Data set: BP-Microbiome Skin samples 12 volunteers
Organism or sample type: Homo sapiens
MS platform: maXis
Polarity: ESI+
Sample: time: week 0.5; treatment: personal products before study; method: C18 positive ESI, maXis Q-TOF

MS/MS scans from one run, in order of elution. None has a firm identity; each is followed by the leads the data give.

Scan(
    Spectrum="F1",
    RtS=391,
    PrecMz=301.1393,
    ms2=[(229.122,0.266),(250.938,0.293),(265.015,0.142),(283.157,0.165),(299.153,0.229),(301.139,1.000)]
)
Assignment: Tentative composition C16H22NaO4+. A better scan would help confirm this.

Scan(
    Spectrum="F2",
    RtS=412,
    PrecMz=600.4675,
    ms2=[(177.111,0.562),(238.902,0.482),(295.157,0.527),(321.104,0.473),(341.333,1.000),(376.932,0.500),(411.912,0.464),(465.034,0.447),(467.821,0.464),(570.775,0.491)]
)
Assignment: Ion formula C30H66NO10+; adduct and structure open. A better scan would help confirm this. Much of the strong signal is not assigned to this ion.

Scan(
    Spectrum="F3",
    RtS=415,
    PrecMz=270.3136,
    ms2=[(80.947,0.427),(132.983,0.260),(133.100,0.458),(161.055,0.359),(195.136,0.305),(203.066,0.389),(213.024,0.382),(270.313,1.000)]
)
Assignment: Tentative composition C18H40N+. A better scan would help confirm this. Much of the strong signal is not assigned to this ion.

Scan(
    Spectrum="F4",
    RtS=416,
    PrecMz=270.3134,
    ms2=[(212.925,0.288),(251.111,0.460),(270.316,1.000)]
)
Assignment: Tentative composition C18H40N+. A better scan would help confirm this.

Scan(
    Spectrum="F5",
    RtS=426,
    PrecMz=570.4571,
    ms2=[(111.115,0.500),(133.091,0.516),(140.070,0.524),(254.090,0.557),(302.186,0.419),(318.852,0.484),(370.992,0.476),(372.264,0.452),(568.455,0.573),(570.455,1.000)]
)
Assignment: Ion formula C29H64NO9+; adduct and structure open. A better scan would help confirm this. Much of the strong signal is not assigned to this ion.

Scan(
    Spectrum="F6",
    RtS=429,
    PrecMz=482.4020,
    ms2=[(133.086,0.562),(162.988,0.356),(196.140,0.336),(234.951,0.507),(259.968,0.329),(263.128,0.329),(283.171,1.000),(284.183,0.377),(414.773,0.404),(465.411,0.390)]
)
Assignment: Tentative composition C25H56NO7+. A better scan would help confirm this. Much of the strong signal is not assigned to this ion.

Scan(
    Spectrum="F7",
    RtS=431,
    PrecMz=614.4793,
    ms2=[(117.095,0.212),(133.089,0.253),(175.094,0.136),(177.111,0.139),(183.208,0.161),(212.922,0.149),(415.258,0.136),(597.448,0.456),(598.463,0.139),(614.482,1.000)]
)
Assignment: Ion formula C31H68NO10+; adduct and structure open. A better scan would help confirm this.

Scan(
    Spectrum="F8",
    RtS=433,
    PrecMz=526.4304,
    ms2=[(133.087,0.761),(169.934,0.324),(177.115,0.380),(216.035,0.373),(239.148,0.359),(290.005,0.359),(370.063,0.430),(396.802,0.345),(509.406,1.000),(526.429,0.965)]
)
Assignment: Tentative composition C27H60NO8+. A better scan would help confirm this.

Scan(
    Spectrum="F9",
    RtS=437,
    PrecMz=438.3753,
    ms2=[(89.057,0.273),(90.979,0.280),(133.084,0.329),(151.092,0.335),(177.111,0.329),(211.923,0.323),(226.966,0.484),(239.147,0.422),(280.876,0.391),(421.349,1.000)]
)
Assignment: Tentative composition C23H52NO6+. A better scan would help confirm this. Much of the strong signal is not assigned to this ion.

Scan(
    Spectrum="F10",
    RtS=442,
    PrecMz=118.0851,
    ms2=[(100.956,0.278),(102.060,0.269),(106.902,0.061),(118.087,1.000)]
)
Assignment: Ion formula C5H12NO2+; adduct and structure open. A better scan would help confirm this.

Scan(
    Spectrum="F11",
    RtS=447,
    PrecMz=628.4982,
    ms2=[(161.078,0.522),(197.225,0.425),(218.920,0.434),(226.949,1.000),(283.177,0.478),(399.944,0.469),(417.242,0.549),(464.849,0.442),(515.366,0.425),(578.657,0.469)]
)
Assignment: Tentative composition C32H70NO10+. A better scan would help confirm this. Much of the strong signal is not assigned to this ion.

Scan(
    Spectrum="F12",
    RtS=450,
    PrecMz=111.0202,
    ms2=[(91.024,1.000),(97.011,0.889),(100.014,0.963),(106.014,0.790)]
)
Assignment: Tentative composition C2H8O3P+. Much of the strong signal is not assigned to this ion.

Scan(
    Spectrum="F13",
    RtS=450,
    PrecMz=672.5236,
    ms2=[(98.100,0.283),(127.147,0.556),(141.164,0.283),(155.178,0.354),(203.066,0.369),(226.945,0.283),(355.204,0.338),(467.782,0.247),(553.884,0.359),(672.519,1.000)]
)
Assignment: Tentative composition C34H74NO11+. A better scan would help confirm this. Much of the strong signal is not assigned to this ion.

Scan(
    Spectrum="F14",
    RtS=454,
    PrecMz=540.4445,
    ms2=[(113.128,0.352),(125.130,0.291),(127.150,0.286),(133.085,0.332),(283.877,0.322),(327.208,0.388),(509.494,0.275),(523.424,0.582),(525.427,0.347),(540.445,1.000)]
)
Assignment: Tentative composition C28H62NO8+. A better scan would help confirm this. Much of the strong signal is not assigned to this ion.

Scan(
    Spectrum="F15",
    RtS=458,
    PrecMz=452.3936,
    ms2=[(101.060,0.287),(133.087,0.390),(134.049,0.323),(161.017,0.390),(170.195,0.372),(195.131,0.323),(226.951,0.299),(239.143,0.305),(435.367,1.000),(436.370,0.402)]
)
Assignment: Ion formula C24H54NO6+; adduct and structure open. A better scan would help confirm this. Much of the strong signal is not assigned to this ion.

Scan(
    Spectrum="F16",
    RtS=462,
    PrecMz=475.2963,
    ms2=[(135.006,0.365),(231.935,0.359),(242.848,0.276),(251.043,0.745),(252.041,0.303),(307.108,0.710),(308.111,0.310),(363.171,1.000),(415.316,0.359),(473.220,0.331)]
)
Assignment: Tentative composition C28H44O4P+. Much of the strong signal is not assigned to this ion.

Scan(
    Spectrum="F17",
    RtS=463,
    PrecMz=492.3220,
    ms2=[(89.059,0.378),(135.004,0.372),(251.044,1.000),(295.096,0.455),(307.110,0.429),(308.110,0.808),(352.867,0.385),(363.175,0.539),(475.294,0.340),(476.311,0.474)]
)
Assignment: Tentative composition C28H47NO4P+. This spectrum alone may not be enough to confirm it. Much of the strong signal is not assigned to this ion.

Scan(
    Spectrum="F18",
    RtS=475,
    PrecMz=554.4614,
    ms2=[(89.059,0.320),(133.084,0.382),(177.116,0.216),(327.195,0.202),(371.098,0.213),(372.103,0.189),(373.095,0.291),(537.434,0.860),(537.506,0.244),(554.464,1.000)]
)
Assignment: Ion formula C29H64NO8+; adduct and structure open. A better scan would help confirm this.

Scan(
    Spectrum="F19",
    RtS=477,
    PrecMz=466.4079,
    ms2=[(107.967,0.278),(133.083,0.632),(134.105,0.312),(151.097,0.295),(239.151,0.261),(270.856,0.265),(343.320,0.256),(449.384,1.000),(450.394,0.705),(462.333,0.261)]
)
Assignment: Tentative composition C25H56NO6+. A better scan would help confirm this. Much of the strong signal is not assigned to this ion.

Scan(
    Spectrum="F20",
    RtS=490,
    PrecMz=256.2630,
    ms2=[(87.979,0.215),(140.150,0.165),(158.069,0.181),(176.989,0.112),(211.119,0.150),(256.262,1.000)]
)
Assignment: Tentative composition C16H34NO+.

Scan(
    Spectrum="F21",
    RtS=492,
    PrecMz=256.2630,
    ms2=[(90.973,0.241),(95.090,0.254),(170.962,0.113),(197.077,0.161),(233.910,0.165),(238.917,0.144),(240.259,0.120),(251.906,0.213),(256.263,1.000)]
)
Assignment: Ion formula C16H34NO+; adduct and structure open. A better scan would help confirm this. Much of the strong signal is not assigned to this ion.

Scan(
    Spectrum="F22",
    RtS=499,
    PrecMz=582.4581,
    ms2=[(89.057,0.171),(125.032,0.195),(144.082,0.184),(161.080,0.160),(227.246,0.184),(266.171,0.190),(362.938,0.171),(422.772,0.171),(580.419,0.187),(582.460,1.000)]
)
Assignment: Tentative composition C30H64NO9+. This spectrum alone may not be enough to confirm it. Much of the strong signal is not assigned to this ion.

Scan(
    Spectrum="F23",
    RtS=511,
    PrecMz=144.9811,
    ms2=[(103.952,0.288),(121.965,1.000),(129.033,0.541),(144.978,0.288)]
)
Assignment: Probably not a sample metabolite as such: iron adduct ion, FeC3H7NO2+. A better scan would help confirm this.

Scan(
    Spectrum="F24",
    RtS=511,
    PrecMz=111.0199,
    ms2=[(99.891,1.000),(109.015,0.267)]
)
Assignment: Tentative composition C2H8O3P+. A better scan would help confirm this.

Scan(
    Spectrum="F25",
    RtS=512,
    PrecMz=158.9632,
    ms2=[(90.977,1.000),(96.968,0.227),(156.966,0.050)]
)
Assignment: Probably not a sample metabolite as such: salt cluster ion, C2H2O4Na3+. A better scan would help confirm this.

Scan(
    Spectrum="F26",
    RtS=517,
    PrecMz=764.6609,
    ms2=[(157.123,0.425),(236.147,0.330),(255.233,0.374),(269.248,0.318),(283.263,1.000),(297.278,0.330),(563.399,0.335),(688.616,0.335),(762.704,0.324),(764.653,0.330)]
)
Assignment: Unassigned.

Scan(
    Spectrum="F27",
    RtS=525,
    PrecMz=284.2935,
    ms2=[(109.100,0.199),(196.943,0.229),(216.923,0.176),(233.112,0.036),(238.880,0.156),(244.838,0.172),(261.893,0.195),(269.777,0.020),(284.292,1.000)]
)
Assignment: Tentative composition C18H38NO+. A better scan would help confirm this.

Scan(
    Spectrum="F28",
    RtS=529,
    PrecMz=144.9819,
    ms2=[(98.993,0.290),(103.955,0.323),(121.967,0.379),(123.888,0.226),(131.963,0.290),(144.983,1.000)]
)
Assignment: Tentative composition C2H7ClO3P+.

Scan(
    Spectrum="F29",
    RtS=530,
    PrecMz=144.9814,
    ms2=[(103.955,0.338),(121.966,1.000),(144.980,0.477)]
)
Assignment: Probably not a sample metabolite as such: iron adduct ion, FeC3H7NO2+. A better scan would help confirm this.

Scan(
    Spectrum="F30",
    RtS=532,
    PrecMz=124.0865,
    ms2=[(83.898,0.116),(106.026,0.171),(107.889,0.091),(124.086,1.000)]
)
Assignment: Tentative composition C6H10N3+.
